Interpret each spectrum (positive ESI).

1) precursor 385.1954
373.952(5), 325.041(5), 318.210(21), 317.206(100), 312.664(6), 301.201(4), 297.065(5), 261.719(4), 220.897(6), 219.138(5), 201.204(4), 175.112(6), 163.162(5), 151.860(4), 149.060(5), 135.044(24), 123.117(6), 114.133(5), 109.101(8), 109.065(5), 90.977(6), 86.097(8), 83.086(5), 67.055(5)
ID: By mass alone: 123.117 C9H15+, 109.101 C8H13+, 86.097 C5H12N+. No confident formula. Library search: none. tR 379 s.

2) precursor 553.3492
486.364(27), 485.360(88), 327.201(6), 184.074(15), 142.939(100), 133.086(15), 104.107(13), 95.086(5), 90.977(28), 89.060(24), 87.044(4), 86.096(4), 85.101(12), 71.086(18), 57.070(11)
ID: By mass alone: 133.086 C6H13O3+, 104.107 C5H14NO+, 89.060 C4H9O2+, 85.101 C6H13+, 71.086 C5H11+, 57.070 C4H9+. No confident formula. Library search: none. tR 384 s.

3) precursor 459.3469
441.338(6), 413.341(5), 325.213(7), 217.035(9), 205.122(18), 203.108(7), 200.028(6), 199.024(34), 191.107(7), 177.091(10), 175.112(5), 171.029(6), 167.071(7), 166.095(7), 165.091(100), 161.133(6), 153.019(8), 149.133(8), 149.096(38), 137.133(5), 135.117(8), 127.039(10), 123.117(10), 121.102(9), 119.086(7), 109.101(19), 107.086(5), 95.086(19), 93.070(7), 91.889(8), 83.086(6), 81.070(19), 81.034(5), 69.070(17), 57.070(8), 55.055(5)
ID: C29H47O4+; most likely C29H46O4 as [M+H]+. No structure assigned. tR 402 s.
Peak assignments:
441.338 C29H45O3+ (loss of H2O)
413.341 C28H45O2+ (loss of CH2O2)
205.122 C13H17O2+
203.108 C13H15O2+
191.107 C12H15O2+
177.091 C11H13O2+
175.112 C12H15O+
167.071 C9H11O3+
165.091 C10H13O2+
161.133 C12H17+
153.019 C7H5O4+
149.133 C11H17+
149.096 C10H13O+
137.133 C10H17+
135.117 C10H15+
127.039 C6H7O3+
123.117 C9H15+
121.102 C9H13+
119.086 C9H11+
109.101 C8H13+
107.086 C8H11+
95.086 C7H11+
93.070 C7H9+
83.086 C6H11+
81.070 C6H9+
81.034 C5H5O+
69.070 C5H9+
57.070 C4H9+
55.055 C4H7+
Chance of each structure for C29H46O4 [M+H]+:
Cc1c(C)c2c(c(C=O)c1O)CCC(C)(C(=O)CCC(C)CCCC(C)CCCC(C)C)O2 0.13
CC(=CCCC(C)CCCC(C)CCCC1(C)CCc2c(C)c(O)c(C)c(C)c2O1)C(=O)O (in silico) 0.08
something else 0.79

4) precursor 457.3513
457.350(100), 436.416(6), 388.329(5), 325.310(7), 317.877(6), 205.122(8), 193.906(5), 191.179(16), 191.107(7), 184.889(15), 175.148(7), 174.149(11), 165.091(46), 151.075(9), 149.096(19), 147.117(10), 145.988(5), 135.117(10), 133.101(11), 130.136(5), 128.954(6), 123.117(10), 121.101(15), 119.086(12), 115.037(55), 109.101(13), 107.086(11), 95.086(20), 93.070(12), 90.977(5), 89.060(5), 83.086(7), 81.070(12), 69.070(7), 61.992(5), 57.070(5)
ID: Mass differences fit C5H8O4 to 325.310. By mass alone: 174.149 C9H20NO2+, 165.091 C10H13O2+, 149.096 C10H13O+, 147.117 C11H15+, 135.117 C10H15+, 133.101 C10H13+, 123.117 C9H15+, 121.101 C9H13+, 119.086 C9H11+, 109.101 C8H13+, 107.086 C8H11+, 95.086 C7H11+, 93.070 C7H9+, 89.060 C4H9O2+, 83.086 C6H11+, 81.070 C6H9+, 69.070 C5H9+, 57.070 C4H9+. No confident formula. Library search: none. tR 384 s.

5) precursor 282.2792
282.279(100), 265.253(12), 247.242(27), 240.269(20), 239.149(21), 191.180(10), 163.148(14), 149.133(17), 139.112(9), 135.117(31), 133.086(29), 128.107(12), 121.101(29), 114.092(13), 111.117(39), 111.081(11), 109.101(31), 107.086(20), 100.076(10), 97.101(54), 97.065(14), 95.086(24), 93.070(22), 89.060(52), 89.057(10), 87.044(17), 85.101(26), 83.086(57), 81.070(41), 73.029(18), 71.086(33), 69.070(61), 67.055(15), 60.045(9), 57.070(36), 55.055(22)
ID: Ion formula C18H36NO+; adduct and structure open. Class: Fatty Acyls. tR 397 s.
Peak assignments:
282.279 C18H36NO+ precursor
265.253 C18H33O+ (loss of NH3)
247.242 C18H31+ (loss of H2O + NH3)
240.269 C16H34N+ (loss of C2H2O)
149.133 C11H17+
139.112 C9H15O+
135.117 C10H15+
128.107 C7H14NO+
121.101 C9H13+
114.092 C6H12NO+
111.117 C8H15+
111.081 C7H11O+
109.101 C8H13+
107.086 C8H11+
100.076 C5H10NO+
97.101 C7H13+
97.065 C6H9O+
95.086 C7H11+
93.070 C7H9+
85.101 C6H13+
83.086 C6H11+
81.070 C6H9+
71.086 C5H11+
69.070 C5H9+
67.055 C5H7+
60.045 C2H6NO+
57.070 C4H9+
55.055 C4H7+

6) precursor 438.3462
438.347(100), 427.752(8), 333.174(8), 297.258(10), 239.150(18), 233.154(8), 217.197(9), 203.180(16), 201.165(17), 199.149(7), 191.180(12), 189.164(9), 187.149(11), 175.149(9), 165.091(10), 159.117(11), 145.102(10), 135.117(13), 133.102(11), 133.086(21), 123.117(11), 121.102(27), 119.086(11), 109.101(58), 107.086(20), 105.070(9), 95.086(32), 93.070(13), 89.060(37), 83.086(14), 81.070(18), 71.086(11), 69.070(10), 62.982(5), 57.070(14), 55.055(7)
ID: By mass alone: 165.091 C10H13O2+, 159.117 C12H15+, 145.102 C11H13+, 135.117 C10H15+, 133.102 C10H13+, 133.086 C6H13O3+, 123.117 C9H15+, 121.102 C9H13+, 119.086 C9H11+, 109.101 C8H13+, 107.086 C8H11+, 105.070 C8H9+, 95.086 C7H11+, 93.070 C7H9+, 89.060 C4H9O2+, 83.086 C6H11+, 81.070 C6H9+, 71.086 C5H11+, 69.070 C5H9+. No confident formula. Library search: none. tR 418 s.

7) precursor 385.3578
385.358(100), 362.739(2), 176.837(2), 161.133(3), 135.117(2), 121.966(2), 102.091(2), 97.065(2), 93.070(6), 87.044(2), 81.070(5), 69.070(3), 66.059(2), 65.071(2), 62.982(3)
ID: Tentative composition C26H45N2+. tR 395 s.

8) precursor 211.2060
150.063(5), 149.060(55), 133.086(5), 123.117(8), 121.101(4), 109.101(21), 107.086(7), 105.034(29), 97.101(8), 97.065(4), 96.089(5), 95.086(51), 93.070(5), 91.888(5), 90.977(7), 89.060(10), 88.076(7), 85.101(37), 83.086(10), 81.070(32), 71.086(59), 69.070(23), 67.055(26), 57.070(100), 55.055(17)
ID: Tentatively Myristic acid, CCCCCCCCCCCCCC(=O)O or a related isomer (C14H28O2, [M+H-H2O]+). Class: Fatty Acyls. tR 385 s.
Peak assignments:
123.117 C9H15+ (loss of C5H12O)
109.101 C8H13+
107.086 C8H11+
97.101 C7H13+
97.065 C6H9O+
95.086 C7H11+
93.070 C7H9+
85.101 C6H13+
83.086 C6H11+
81.070 C6H9+
71.086 C5H11+
69.070 C5H9+
67.055 C5H7+
57.070 C4H9+
55.055 C4H7+
Chance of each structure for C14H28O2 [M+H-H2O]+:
Myristic acid, CCCCCCCCCCCCCC(=O)O 0.64
2-hydroxytetradecan-5-one, CCCCCCCCCC(=O)CCC(C)O 0.08
1-hydroxytetradecan-4-one, CCCCCCCCCCC(=O)CCCO 0.05
something else 0.23

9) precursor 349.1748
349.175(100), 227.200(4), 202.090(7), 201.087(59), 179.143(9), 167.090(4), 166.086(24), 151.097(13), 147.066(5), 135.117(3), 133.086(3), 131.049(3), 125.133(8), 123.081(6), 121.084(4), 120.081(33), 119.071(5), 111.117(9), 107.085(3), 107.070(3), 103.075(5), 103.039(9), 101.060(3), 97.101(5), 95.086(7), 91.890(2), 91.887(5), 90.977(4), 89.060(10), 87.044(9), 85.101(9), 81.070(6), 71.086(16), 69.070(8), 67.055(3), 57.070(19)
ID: By mass alone: 151.097 C6H15O4+, 147.066 C6H11O4+, 125.133 C9H17+, 123.081 C8H11O+, 120.081 C8H10N+, 119.071 C5H11O3+, 111.117 C8H15+, 107.085 C8H11+, 107.070 C4H11O3+, 103.075 C5H11O2+, 103.039 C4H7O3+, 101.060 C5H9O2+, 97.101 C7H13+, 95.086 C7H11+, 89.060 C4H9O2+, 87.044 C4H7O2+, 85.101 C6H13+, 81.070 C6H9+, 71.086 C5H11+, 69.070 C5H9+, 67.055 C5H7+, 57.070 C4H9+. Candidate ion formulas, none certain: C18H25N2O5+, score 0.12. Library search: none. tR 348 s.

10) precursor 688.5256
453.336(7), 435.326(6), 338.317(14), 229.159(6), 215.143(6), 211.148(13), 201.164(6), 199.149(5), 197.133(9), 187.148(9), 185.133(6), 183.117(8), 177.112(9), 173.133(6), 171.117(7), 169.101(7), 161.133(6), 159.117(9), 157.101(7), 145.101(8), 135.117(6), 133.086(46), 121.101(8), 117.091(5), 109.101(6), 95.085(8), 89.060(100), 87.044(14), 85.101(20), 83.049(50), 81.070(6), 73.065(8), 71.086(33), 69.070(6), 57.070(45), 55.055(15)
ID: By mass alone: 173.133 C13H17+, 171.117 C13H15+, 169.101 C13H13+, 161.133 C12H17+, 159.117 C12H15+, 157.101 C12H13+, 145.101 C11H13+, 135.117 C10H15+, 133.086 C6H13O3+, 121.101 C9H13+, 117.091 C6H13O2+, 109.101 C8H13+, 95.085 C7H11+, 89.060 C4H9O2+, 87.044 C4H7O2+, 85.101 C6H13+, 83.049 C5H7O+, 81.070 C6H9+, 73.065 C4H9O+, 71.086 C5H11+, 69.070 C5H9+, 57.070 C4H9+, 55.055 C4H7+. No confident formula. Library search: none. tR 345 s.

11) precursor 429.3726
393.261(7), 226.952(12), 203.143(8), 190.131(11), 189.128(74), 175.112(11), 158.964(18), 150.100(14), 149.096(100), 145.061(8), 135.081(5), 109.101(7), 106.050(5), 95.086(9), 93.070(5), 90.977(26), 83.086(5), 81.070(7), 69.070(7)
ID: Ion formula C29H49O2+; adduct and structure open. Class: Prenol lipids. A better scan would help confirm this. tR 319 s.
Peak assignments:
203.143 C14H19O+
189.128 C13H17O+
175.112 C12H15O+
149.096 C10H13O+
135.081 C9H11O+
109.101 C8H13+
95.086 C7H11+
93.070 C7H9+
83.086 C6H11+
81.070 C6H9+
69.070 C5H9+
Chance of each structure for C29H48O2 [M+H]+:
CC(C)=CCCC(C)CCCC(C)CCCC1(C)CCc2c(C)c(O)c(C)c(C)c2O1 0.08
Cc1cc(C)c2c(c1C)OC(C)(CCCC(C)CCCC(C)CCCC1(C)CO1)CC2 (in silico) 0.05
Cc1cc(C)c2c(c1C)OC(C)(CCCC(C)CCCC(C)CCCC(C)C=O)CC2 (in silico) 0.03
something else 0.84

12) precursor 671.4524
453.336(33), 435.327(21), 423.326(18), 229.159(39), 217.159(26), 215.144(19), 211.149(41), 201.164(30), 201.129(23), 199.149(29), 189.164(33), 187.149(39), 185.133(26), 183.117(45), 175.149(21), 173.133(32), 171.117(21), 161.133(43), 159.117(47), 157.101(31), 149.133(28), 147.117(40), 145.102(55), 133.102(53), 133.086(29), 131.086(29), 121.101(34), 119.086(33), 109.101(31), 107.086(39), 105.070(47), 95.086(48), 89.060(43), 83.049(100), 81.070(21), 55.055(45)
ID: Tentative composition C40H63O8+. tR 333 s.
Peak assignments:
453.336 C30H45O3+
435.327 C30H43O2+
423.326 C29H43O2+
229.159 C16H21O+
217.159 C15H21O+
215.144 C15H19O+
211.149 C16H19+
201.164 C15H21+
201.129 C14H17O+
199.149 C15H19+
189.164 C14H21+
187.149 C14H19+
185.133 C14H17+
183.117 C14H15+
175.149 C13H19+
173.133 C13H17+
171.117 C13H15+
161.133 C12H17+
159.117 C12H15+
157.101 C12H13+
149.133 C11H17+
147.117 C11H15+
145.102 C11H13+
133.102 C10H13+
131.086 C10H11+
121.101 C9H13+
119.086 C9H11+
109.101 C8H13+
107.086 C8H11+
105.070 C8H9+
95.086 C7H11+
83.049 C5H7O+
81.070 C6H9+
55.055 C4H7+
Chance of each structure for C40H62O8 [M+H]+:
CC=C(C)C(=O)OC1C(OC(=O)C(C)=CC)C2(CO)C(CC1(C)C)C1=CCC3C4(C)CCC(O)C(C)(C)C4CCC3(C)C1(C)C(O)C2O 0.06
CC=C(C)C(=O)OCC1(C)C(O)CCC2(C)C1CCC1(C)C2CC=C2C3CC(C)(C)C(O)C(OC(=O)C(C)=CC)C3(CO)C(O)CC21C 0.05
CC=C(C)C(=O)OCC1(C)C(O)CCC2(C)C1CCC1(C)C2CC=C2C3CC(C)(C)C(O)C(O)C3(COC(=O)C(C)=CC)C(O)CC21C 0.04
something else 0.85

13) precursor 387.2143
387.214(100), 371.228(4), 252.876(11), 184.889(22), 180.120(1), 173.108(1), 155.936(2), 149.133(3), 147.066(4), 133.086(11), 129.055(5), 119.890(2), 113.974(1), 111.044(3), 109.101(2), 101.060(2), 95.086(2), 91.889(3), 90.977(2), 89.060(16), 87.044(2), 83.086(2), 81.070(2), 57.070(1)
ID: By mass alone: 149.133 C11H17+, 147.066 C6H11O4+, 133.086 C6H13O3+, 129.055 C6H9O3+, 111.044 C6H7O2+, 109.101 C8H13+, 101.060 C5H9O2+, 95.086 C7H11+, 89.060 C4H9O2+, 87.044 C4H7O2+, 83.086 C6H11+, 81.070 C6H9+, 57.070 C4H9+. No confident formula. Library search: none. tR 393 s.

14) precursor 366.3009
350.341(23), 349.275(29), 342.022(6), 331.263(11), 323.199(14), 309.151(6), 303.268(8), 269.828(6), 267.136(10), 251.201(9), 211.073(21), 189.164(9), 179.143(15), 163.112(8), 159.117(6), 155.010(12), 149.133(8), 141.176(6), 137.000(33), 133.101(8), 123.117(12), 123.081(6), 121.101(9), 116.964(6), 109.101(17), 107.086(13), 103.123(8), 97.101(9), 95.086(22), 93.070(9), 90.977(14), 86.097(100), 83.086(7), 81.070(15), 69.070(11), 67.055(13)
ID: Tentative composition C22H40NO3+. tR 320 s.
Peak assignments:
349.275 C22H37O3+ (loss of NH3)
331.263 C22H35O2+ (loss of H2O + NH3)
303.268 C21H35O+ (loss of CH5NO2)
251.201 C16H27O2+
189.164 C14H21+
179.143 C12H19O+
163.112 C11H15O+
159.117 C12H15+
149.133 C11H17+
133.101 C10H13+
123.117 C9H15+
123.081 C8H11O+
121.101 C9H13+
109.101 C8H13+
107.086 C8H11+
97.101 C7H13+
95.086 C7H11+
93.070 C7H9+
86.097 C5H12N+
83.086 C6H11+
81.070 C6H9+
69.070 C5H9+
67.055 C5H7+

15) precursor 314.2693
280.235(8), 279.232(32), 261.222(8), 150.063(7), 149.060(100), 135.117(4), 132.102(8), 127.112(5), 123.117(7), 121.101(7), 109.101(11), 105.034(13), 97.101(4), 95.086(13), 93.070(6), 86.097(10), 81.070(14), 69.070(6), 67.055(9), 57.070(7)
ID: Ion formula C18H36NO3+; adduct and structure open. tR 349 s.

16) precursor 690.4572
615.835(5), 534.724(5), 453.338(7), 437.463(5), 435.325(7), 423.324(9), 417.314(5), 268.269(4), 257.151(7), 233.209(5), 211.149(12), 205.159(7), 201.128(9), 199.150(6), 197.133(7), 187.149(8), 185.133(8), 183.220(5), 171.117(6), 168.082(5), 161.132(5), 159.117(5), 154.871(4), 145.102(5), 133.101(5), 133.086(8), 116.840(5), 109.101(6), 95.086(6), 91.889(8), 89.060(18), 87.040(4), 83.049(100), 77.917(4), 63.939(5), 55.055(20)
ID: By mass alone: 171.117 C13H15+, 161.132 C12H17+, 159.117 C12H15+, 133.101 C10H13+, 133.086 C6H13O3+, 109.101 C8H13+, 95.086 C7H11+, 89.060 C4H9O2+, 83.049 C5H7O+. No confident formula. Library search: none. tR 326 s.

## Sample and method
Source: Homo sapiens
Acquired on: Q Exactive
Study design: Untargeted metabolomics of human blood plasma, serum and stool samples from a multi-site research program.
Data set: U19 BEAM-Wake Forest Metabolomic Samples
Tags: Serum, Plasma, Fecal
